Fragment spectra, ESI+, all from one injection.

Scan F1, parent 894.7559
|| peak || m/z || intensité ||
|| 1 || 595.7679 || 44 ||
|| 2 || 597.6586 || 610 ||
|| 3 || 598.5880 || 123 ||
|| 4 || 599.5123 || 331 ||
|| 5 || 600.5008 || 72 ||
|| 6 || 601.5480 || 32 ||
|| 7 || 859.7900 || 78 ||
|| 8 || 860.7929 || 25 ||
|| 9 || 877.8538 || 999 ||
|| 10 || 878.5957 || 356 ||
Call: Tentative composition C57H100NO6+. Some main peaks are unassigned, so the spectrum may be mixed. Elutes at 1585 s.

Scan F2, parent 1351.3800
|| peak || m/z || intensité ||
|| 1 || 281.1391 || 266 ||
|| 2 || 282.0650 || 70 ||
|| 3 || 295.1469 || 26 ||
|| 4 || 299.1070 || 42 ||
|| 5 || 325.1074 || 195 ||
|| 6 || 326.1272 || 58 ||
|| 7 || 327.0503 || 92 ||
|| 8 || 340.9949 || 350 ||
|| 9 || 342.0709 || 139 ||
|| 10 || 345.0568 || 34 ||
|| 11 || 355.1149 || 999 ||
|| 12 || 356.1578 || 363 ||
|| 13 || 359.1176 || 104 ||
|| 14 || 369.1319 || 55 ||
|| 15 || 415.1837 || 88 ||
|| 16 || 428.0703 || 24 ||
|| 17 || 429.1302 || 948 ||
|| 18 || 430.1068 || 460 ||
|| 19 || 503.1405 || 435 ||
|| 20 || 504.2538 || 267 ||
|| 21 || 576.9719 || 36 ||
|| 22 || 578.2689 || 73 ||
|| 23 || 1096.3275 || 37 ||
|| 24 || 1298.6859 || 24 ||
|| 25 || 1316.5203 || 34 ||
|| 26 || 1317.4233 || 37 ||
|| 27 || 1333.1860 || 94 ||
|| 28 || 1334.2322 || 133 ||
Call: Likely siloxane background ion. A better scan would help confirm this. Elutes at 1588 s.

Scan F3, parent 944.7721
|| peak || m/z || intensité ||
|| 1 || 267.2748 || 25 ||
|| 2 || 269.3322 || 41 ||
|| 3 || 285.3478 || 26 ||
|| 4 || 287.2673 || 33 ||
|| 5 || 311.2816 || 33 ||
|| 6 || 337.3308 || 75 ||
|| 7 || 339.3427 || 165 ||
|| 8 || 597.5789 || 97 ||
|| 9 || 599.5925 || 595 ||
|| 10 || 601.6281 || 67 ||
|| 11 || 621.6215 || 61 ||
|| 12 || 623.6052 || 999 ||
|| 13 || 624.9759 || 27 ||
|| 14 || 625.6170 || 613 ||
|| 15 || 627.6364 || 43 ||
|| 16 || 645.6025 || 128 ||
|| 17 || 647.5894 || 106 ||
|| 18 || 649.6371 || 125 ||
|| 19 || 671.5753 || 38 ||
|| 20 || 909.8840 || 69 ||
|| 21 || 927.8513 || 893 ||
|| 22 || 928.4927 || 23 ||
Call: Tentative composition C61H102NO6+. Class: Glycerolipids. Elutes at 1600 s.

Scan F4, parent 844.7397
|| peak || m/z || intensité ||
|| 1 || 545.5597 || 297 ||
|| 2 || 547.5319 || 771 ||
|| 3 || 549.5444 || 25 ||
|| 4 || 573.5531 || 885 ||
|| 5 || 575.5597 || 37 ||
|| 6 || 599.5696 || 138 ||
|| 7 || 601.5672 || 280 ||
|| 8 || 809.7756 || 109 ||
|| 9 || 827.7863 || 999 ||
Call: Ion formula C53H98NO6+; adduct and structure open. A better scan would help confirm this. Elutes at 1602 s.

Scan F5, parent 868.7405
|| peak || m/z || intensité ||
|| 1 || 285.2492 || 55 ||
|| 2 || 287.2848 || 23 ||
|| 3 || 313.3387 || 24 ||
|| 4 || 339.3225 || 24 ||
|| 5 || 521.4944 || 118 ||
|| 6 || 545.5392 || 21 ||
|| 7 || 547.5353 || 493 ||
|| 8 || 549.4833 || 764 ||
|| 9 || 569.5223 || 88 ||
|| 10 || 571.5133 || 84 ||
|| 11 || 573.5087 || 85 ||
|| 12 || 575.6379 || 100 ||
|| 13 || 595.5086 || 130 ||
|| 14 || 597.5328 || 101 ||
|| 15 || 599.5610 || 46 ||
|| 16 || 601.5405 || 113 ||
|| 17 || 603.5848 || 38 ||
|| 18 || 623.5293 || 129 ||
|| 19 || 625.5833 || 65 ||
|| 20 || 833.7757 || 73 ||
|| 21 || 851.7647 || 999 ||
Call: Main product ions: 595.5086 C40H67O3+, 521.4944 C34H65O3+. Tentative composition C55H98NO6+. Elutes at 1603 s.

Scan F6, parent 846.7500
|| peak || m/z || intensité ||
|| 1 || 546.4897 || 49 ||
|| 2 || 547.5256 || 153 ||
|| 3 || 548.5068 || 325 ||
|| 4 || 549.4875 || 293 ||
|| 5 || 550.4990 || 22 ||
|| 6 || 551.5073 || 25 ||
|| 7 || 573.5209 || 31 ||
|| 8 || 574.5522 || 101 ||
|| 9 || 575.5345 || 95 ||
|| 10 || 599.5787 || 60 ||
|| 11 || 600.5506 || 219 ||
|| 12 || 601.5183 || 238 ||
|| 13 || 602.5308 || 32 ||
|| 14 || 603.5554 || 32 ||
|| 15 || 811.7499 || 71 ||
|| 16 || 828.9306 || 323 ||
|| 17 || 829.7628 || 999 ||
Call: Ion formula C53H98NO6+; adduct and structure open. The selected precursor is its M+2 isotope peak. Elutes at 1605 s.

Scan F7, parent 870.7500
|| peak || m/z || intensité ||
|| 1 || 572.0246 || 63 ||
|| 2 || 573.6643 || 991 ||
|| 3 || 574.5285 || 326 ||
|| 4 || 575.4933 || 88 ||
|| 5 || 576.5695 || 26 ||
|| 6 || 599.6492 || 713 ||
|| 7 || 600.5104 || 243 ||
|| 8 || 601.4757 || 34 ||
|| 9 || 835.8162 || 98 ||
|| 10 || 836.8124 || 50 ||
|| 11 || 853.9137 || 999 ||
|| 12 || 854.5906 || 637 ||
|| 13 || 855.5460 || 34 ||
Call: Tentative composition C55H98NO6+. The selected precursor is its M+2 isotope peak. Elutes at 1606 s.

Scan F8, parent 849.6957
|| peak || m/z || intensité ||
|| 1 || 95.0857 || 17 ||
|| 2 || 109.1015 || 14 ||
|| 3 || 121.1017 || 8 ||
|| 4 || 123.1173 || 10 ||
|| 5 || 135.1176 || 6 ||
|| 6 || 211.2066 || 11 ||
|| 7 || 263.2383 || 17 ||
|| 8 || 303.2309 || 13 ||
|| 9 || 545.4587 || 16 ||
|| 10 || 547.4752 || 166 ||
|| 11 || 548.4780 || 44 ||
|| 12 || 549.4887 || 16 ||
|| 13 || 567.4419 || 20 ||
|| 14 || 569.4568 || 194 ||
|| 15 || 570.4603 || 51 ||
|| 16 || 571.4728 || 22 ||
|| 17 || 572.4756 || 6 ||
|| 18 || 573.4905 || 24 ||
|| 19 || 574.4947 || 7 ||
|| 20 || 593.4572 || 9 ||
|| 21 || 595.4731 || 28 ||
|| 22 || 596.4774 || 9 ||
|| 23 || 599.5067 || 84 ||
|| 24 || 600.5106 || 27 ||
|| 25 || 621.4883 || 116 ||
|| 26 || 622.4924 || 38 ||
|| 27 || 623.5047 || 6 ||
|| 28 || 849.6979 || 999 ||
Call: Assigned ions: 621.4883 C39H66NaO4+, 599.5067 C39H67O4+, 573.4905 C37H65O4+, 547.4752 C35H63O4+, 263.2383 C18H31O+, 95.0857 C7H11+. Tentative composition C53H94NaO6+. Elutes at 1607 s.

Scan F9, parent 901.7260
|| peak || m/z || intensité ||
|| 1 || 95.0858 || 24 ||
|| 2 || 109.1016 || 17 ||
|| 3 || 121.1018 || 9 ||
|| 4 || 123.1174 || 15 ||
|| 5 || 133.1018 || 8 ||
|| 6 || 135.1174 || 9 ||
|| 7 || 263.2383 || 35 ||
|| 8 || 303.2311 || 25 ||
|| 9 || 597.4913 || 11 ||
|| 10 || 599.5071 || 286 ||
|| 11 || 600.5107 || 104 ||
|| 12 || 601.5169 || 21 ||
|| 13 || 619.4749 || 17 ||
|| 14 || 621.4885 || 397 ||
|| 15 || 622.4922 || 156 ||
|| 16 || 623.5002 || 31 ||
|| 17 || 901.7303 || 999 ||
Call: Fragment formulas: 623.5002 C39H68NaO4+, 599.5071 C39H67O4+, 303.2311 C18H32NaO2+, 263.2383 C18H31O+, 109.1016 C8H13+, 95.0858 C7H11+. Tentative composition C57H98NaO6+. Elutes at 1612 s.

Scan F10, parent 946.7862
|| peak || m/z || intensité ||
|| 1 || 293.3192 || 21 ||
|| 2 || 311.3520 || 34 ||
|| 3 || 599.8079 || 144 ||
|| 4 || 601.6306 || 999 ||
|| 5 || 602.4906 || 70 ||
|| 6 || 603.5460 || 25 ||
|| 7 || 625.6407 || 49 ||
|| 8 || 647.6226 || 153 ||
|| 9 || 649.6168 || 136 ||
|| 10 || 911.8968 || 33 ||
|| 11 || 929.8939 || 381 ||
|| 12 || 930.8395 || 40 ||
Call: Ion C61H104NO6+, likely [M+NH4]+ of C61H100O6; structure open. Class: Glycerolipids. A better scan would help confirm this. Elutes at 1617 s.

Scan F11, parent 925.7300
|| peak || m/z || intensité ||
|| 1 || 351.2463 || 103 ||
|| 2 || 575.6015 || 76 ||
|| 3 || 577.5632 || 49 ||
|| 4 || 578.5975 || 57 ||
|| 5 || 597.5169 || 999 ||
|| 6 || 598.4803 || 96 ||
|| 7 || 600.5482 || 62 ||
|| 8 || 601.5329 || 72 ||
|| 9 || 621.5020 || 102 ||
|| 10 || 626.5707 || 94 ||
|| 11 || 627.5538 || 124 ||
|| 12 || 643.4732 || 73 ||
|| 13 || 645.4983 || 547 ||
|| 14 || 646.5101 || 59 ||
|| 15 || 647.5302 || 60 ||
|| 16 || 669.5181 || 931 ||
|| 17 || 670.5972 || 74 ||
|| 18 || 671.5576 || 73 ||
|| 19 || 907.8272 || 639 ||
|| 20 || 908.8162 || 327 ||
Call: Ion formula C59H98NaO6+; adduct and structure open. A better scan would help confirm this. Elutes at 1619 s.

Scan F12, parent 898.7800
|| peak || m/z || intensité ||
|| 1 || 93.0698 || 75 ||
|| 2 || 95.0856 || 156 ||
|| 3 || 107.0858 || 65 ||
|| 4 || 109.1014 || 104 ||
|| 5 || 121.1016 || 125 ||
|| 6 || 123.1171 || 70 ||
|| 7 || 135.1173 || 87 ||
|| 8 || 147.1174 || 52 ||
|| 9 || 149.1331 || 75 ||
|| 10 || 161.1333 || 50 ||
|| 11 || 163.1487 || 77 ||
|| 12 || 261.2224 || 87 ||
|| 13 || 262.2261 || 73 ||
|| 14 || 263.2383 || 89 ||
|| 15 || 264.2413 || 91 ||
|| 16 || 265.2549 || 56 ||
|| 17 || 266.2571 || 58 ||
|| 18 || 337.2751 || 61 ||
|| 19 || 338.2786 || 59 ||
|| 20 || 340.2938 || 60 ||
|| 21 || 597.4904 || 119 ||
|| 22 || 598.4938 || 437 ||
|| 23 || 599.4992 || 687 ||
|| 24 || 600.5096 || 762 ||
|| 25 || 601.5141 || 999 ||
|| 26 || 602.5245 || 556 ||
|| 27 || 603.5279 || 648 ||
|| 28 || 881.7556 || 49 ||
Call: Ion formula C57H102NO6+; adduct and structure open. The selected precursor is its M+2 isotope peak. Elutes at 1620 s.

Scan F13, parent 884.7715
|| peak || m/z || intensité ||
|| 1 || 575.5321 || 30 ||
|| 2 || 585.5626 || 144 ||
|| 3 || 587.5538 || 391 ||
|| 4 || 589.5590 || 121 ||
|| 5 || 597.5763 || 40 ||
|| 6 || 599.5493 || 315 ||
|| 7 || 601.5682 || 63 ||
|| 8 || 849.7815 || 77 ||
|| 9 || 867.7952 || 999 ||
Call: Tentative composition C56H102NO6+. A better scan would help confirm this. Some main peaks are unassigned, so the spectrum may be mixed. Elutes at 1626 s.

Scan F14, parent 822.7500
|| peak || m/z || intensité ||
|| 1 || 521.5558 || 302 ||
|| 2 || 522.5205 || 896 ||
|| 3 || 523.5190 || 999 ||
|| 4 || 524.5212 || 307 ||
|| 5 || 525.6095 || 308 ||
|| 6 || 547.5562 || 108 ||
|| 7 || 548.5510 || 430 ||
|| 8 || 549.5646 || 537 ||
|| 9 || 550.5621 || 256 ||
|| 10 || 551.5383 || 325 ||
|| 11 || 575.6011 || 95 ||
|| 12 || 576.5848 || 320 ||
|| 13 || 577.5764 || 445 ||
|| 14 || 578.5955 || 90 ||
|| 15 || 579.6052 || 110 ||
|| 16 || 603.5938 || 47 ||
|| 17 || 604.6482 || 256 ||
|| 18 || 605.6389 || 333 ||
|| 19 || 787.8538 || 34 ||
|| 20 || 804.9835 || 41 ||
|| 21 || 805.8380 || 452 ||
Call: Tentative composition C51H98NO6+. The selected precursor is its M+2 isotope peak. Elutes at 1632 s.

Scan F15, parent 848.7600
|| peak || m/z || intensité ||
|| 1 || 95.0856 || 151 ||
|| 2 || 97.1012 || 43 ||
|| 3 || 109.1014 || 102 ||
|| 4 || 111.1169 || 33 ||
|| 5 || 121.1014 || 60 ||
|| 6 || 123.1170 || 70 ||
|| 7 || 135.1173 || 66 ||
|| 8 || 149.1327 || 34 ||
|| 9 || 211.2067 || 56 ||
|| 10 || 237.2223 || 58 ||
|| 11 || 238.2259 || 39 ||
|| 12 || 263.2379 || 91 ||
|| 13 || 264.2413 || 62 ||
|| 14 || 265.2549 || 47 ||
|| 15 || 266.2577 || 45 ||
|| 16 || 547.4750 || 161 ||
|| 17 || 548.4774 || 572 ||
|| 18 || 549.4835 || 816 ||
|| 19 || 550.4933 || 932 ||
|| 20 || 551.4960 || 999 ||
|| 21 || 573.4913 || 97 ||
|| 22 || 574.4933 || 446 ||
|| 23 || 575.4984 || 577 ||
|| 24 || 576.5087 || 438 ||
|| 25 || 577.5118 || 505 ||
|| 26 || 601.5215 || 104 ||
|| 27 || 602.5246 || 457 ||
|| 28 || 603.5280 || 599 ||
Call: Ion formula C53H100NO6+; adduct and structure open. The selected precursor is its M+2 isotope peak. Elutes at 1634 s.

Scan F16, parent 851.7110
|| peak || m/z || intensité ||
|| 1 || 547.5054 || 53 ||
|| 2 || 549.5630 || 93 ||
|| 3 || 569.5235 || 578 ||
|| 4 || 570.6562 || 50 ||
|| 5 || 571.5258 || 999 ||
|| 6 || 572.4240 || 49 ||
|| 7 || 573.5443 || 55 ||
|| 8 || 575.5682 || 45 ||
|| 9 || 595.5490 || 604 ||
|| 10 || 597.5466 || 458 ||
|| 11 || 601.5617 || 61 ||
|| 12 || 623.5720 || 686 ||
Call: Ion C53H96NaO6+, likely [M+Na]+ of C53H96O6; structure open. Class: Glycerolipids. A better scan would help confirm this. Elutes at 1635 s.

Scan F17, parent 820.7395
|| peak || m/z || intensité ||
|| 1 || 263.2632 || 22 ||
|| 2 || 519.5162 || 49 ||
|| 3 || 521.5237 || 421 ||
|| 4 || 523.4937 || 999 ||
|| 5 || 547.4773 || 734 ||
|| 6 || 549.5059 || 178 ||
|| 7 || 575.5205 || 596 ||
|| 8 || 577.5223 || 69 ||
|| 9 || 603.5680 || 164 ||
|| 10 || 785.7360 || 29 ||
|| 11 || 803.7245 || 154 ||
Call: Tentative composition C51H98NO6+. Elutes at 1636 s.

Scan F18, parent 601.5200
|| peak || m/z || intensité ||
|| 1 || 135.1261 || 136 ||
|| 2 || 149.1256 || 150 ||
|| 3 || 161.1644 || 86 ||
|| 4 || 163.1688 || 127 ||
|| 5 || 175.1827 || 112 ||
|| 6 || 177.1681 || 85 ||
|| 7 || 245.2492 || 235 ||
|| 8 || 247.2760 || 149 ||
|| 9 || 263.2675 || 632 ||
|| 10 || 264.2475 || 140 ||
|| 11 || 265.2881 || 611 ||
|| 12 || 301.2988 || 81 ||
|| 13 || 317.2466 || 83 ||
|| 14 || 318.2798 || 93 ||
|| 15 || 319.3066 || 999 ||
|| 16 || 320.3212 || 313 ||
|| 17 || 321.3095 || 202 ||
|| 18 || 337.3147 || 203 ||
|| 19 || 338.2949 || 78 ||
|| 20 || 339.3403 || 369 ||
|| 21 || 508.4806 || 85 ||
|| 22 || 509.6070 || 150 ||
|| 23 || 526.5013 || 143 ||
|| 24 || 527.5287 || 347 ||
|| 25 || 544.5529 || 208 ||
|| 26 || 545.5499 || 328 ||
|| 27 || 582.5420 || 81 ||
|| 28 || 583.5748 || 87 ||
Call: Tentative composition C39H69O4+. A better scan would help confirm this. Elutes at 1640 s.

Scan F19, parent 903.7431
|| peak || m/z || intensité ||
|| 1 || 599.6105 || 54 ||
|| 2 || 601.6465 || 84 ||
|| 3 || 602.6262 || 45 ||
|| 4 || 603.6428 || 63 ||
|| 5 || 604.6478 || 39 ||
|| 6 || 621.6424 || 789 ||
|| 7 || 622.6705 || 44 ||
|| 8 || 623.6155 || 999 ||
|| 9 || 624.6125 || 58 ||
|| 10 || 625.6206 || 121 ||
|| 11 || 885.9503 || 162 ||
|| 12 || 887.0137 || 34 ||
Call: Ion formula C57H100NaO6+; adduct and structure open. A better scan would help confirm this. Elutes at 1642 s.

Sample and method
Acquired on: LTQ Velos ETD
Preparation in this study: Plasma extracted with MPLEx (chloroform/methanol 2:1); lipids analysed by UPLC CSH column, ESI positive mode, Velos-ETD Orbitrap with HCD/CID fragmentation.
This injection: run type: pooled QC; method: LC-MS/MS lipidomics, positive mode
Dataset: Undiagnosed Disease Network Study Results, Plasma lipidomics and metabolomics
